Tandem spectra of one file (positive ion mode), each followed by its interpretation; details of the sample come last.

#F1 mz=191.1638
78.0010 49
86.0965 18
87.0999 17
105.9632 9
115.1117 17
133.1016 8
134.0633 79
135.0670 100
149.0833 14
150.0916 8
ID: Low-mass fragments fit 115.1117 C7H15O+. Retention 3.3 min.

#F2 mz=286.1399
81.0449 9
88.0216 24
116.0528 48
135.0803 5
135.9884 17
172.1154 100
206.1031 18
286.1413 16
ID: C13H24N3S2+; most likely C13H23N3S2 as [M+H]+. No structure assigned. (p = 0.71). Retention 3.6 min.
Ranked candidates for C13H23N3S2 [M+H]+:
  CCCCN(CCCC)C(=S)SCc1cnc[nH]1 (in silico) (0.11)
  CCCCN(CCCC)C(=S)SCc1ncc[nH]1 (in silico) (0.03)
  other (0.86)
Peak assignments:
  81.0449 = C4H5N2+
  88.0216 = C3H6NS+
  116.0528 = C5H10NS+
  172.1154 = C9H18NS+
  206.1031 = C9H20NS2+ loss of C4H4N2
  286.1413 = precursor

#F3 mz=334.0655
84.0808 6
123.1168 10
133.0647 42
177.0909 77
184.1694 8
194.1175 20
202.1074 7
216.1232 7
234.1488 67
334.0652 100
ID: Low-mass fragments fit 123.1168 C9H15+, 84.0808 C5H10N+. Retention 2.9 min.

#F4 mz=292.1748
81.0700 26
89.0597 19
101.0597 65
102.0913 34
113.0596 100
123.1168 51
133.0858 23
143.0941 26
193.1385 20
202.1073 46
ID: Tentative composition C13H26NO6+. A better scan would help confirm this. (p = 0.74). Retention 3.6 min.
Peak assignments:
  81.0700 = C6H9+
  89.0597 = C4H9O2+
  101.0597 = C5H9O2+
  102.0913 = C5H12NO+
  113.0596 = C6H9O2+
  123.1168 = C9H15+
  133.0858 = C6H13O3+
  202.1073 = C9H16NO4+ loss of C4H10O2

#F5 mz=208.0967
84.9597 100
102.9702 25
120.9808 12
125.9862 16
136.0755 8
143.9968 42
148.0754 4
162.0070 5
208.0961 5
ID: Probably not a sample metabolite as such: calcium adduct ion, CaC5H18N3O3+. (p = 0.67). Retention 3.2 min.

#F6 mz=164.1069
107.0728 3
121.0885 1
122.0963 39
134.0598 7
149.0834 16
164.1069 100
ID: [M+H]+ of C10H13NO, probably 1-[4-(dimethylamino)phenyl]ethanone, CC(=O)c1ccc(N(C)C)cc1. Class: Organooxygen compounds. (p = 0.72). Retention 3.2 min.
Ranked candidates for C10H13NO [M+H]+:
  1-[4-(dimethylamino)phenyl]ethanone, CC(=O)c1ccc(N(C)C)cc1 (0.72)
  1-[3-(dimethylamino)phenyl]ethanone, CC(=O)c1cccc(N(C)C)c1 (0.06)
  other (0.22)
Peak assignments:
  122.0963 = C8H12N+ loss of C2H2O
  134.0598 = C8H8NO+ loss of C2H6
  149.0834 = C9H11NO+•
  164.1069 = precursor

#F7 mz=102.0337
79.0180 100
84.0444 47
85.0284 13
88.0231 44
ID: Ion formula C7H4N+; adduct and structure open. Another ion of the same compound would help confirm this. Some main peaks are unassigned, so the spectrum may be mixed. Retention 3.7 min.

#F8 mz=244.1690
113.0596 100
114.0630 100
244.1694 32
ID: Tentative composition C16H22NO+. Some main peaks are unassigned, so the spectrum may be mixed. Retention 3.9 min.

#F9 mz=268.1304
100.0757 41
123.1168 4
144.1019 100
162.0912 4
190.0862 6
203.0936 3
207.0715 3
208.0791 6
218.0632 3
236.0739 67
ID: Low-mass fragments fit 144.1019 C7H14NO2+, 100.0757 C5H10NO+. Retention 3.6 min.

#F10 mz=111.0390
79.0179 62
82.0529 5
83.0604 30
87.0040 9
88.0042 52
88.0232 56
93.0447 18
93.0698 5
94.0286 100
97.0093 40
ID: Not annotated. Retention 3.5 min.

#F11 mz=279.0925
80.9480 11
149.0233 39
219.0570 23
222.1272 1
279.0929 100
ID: Tentative composition C18H16OP+. A better scan would help confirm this. Retention 3.8 min.

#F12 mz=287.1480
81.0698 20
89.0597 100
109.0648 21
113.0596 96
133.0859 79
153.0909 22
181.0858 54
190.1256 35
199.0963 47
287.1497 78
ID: Tentative formulas, best first: C14H23O6+ (82% of fragment height). Top candidate: [M+H]+ of C14H22O6. If C14H23O6+: assigned ions: 199.0963 C10H15O4+, 181.0858 C10H13O3+, 153.0909 C9H13O2+, 133.0859 C6H13O3+, 113.0596 C6H9O2+, 109.0648 C7H9O+, 89.0597 C4H9O2+, 81.0698 C6H9+. Retention 3.2 min.

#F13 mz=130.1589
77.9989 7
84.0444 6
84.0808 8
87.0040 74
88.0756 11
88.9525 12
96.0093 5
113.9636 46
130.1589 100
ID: Ion formula C8H20N+; adduct and structure open. May be an in-source fragment. Some main peaks are unassigned, so the spectrum may be mixed. Retention 3.3 min.

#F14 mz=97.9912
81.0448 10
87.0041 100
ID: Probably not a sample metabolite as such: magnesium adduct ion, MgC2H4NS+. A better scan would help confirm this. (p = 0.89). Retention 3.6 min.

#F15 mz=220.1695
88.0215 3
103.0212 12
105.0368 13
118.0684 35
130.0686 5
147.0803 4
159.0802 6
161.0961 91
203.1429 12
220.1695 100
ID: Ion formula C14H22NO+; adduct and structure open. A better scan would help confirm this. (p = 0.98). Retention 2.8 min.
Peak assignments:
  147.0803 = C10H11O+ loss of C4H11N
  161.0961 = C11H13O+ loss of C3H9N
  203.1429 = C14H19O+ loss of NH3
  220.1695 = precursor

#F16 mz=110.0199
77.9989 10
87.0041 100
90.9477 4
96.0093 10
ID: Probably not a sample metabolite as such: magnesium adduct ion, MgC2H4N3O+. A better scan would help confirm this. (p = 0.90). Retention 3.8 min.

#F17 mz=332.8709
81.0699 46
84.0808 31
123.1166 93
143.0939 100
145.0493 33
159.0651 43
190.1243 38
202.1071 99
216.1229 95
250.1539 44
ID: Low-mass fragments fit 123.1166 C9H15+, 84.0808 C5H10N+, 81.0699 C6H9+. Often a marker: 84.0808 (lysine or pipecolate immonium); isomers are possible. Retention 2.9 min.

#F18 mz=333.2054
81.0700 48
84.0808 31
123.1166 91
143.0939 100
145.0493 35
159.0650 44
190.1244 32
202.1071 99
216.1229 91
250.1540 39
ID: Low-mass fragments fit 123.1166 C9H15+, 84.0808 C5H10N+, 81.0700 C6H9+. Often a marker: 84.0808 (lysine or pipecolate immonium); isomers are possible. Retention 2.9 min.

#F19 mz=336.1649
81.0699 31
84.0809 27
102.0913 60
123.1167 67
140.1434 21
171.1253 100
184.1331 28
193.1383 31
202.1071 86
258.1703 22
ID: Tentative composition C14H26NO8+. A better scan would help confirm this. (p = 0.86). Retention 2.8 min.
Peak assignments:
  81.0699 = C6H9+
  123.1167 = C9H15+
  184.1331 = C10H18NO2+
  202.1071 = C9H16NO4+
  258.1703 = C13H24NO4+ loss of CH2O4

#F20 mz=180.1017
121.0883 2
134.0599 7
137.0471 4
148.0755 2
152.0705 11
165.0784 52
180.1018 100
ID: [M+H]+ of C10H13NO2; best candidate, uncertain: ethyl 4-(methylamino)benzoate, CCOC(=O)c1ccc(NC)cc1. Class: Benzene and substituted derivatives. (p = 0.62). Retention 3.8 min.
Ranked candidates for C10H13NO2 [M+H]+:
  ethyl 4-(methylamino)benzoate, CCOC(=O)c1ccc(NC)cc1 (0.62)
  methyl 4-(dimethylamino)benzoate, COC(=O)c1ccc(N(C)C)cc1 (0.04)
  other (0.34)
Peak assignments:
  134.0599 = C8H8NO+ loss of C2H6O
  148.0755 = C9H10NO+ loss of CH4O
  152.0705 = C8H10NO2+ loss of C2H4
  165.0784 = C9H11NO2+•
  180.1018 = precursor

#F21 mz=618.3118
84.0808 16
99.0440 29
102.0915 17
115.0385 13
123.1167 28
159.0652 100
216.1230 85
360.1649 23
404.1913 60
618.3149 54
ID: Tentative formulas, best first: C29H48NO13+ (96% of fragment height). If C29H48NO13+: assigned ions: 404.1913 C18H30NO9+, 360.1649 C16H26NO8+, 216.1230 C10H18NO4+, 159.0652 C7H11O4+, 123.1167 C9H15+, 115.0385 C5H7O3+, 99.0440 C5H7O2+. Retention 3.0 min.

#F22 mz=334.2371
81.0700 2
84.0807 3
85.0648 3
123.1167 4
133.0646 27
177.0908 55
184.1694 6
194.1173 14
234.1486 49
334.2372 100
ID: C20H32NO3+; most likely C20H31NO3 as [M+H]+. No structure assigned. Class: Benzene and substituted derivatives. (p = 0.88). Retention 2.9 min.
Peak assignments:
  81.0700 = C6H9+
  84.0807 = C5H10N+
  85.0648 = C5H9O+
  123.1167 = C9H15+
  133.0646 = C9H9O+
  177.0908 = C11H13O2+
  184.1694 = C11H22NO+
  194.1173 = C11H16NO2+
  234.1486 = C14H20NO2+
  334.2372 = precursor

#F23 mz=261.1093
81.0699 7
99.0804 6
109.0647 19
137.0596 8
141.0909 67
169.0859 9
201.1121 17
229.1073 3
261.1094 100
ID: C13H18NaO4+; most likely C13H18O4 as [M+Na]+. No structure assigned. Class: Benzene and substituted derivatives. Another ion of the same compound would help confirm this. (p = 0.89). Retention 3.5 min.
Peak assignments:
  81.0699 = C6H9+
  99.0804 = C6H11O+
  109.0647 = C7H9O+
  137.0596 = C8H9O2+
  141.0909 = C8H13O2+
  169.0859 = C9H13O3+ loss of C4H5NaO
  201.1121 = C10H17O4+ loss of C3HNa
  261.1094 = precursor

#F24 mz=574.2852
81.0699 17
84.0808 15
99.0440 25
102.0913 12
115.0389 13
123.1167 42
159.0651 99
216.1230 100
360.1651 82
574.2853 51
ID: Tentative composition C27H44NO12+. (p = 0.78). Retention 2.9 min.
Peak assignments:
  81.0699 = C6H9+
  84.0808 = C5H10N+
  99.0440 = C5H7O2+
  102.0913 = C5H12NO+
  115.0389 = C5H7O3+
  123.1167 = C9H15+
  159.0651 = C7H11O4+
  216.1230 = C10H18NO4+
  360.1651 = C16H26NO8+
  574.2853 = precursor

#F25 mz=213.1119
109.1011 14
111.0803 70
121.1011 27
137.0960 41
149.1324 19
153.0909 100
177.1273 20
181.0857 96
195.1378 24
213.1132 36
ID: C11H17O4+; most likely C11H16O4 as [M+H]+. No structure assigned. (p = 0.86). Retention 3.1 min.
Peak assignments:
  109.1011 = C8H13+
  111.0803 = C7H11O+
  121.1011 = C9H13+ loss of C2H4O4
  137.0960 = C9H13O+ loss of C2H4O3
  153.0909 = C9H13O2+ loss of C2H4O2
  181.0857 = C10H13O3+ loss of CH4O
  213.1132 = precursor

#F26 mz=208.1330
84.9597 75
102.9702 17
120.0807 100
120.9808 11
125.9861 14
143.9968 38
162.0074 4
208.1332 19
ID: Tentative composition C12H18NO2+. Some main peaks are unassigned, so the spectrum may be mixed. Retention 3.6 min.

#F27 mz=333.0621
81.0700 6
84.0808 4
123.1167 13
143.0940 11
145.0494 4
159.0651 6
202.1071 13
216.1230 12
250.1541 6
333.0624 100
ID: Ion formula C12H14N4NaO4S+; adduct and structure open. Another ion of the same compound would help confirm this. Retention 2.9 min.

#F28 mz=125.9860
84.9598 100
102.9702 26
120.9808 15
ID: Probably not a sample metabolite as such: calcium adduct ion, CaC3H4NO2+. (p = 0.65). Retention 3.3 min.

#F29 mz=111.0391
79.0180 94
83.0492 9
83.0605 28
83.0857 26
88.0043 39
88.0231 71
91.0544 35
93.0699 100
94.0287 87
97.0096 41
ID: No confident match or formula. Retention 3.1 min.

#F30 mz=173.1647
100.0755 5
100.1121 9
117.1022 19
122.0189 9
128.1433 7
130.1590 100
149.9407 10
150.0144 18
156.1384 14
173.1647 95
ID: [M+H]+ of C9H20N2O; best candidate, uncertain: 1,1-dibutylurea, CCCCN(CCCC)C(N)=O. Class: Organic carbonic acids and derivatives. (p = 0.53). Retention 3.4 min.
Ranked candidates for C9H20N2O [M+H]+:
  1,1-dibutylurea, CCCCN(CCCC)C(N)=O (0.53)
  other (0.47)
Peak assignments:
  100.0755 = C5H10NO+ loss of C4H11N
  100.1121 = C6H14N+ loss of C3H7NO
  117.1022 = C5H13N2O+ loss of C4H8
  128.1433 = C8H18N+ loss of CH3NO
  130.1590 = C8H20N+ loss of HNCO
  156.1384 = C9H18NO+ loss of NH3
  173.1647 = precursor

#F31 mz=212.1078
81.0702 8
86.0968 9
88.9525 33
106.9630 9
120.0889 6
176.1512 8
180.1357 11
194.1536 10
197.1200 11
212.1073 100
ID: Ion formula C9H19NNaOS+; adduct and structure open. Another ion of the same compound would help confirm this. Retention 3.2 min.

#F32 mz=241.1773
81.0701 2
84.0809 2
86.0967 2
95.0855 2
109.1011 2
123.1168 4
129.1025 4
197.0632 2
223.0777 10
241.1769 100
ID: No confident match or formula. Retention 3.1 min.

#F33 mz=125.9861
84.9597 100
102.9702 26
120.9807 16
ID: Probably not a sample metabolite as such: calcium adduct ion, CaC3H4NO2+. (p = 0.65). Retention 2.9 min.

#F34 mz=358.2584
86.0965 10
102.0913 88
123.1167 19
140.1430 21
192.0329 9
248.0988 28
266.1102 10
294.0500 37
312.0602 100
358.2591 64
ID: Tentative composition C19H36NO5+. A better scan would help confirm this. Retention 2.8 min.

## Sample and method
Organism: Homo sapiens
Instrument: Q Exactive
Study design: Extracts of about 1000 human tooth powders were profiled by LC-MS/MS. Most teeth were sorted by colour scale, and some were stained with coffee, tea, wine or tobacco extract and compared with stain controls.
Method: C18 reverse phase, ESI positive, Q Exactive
Extract: methanol-water (1:1)
Material: tooth powder
Clinical group: no disease reported
Title: phase2 1000 teeth
Keywords: Teeth, Stains
Accession: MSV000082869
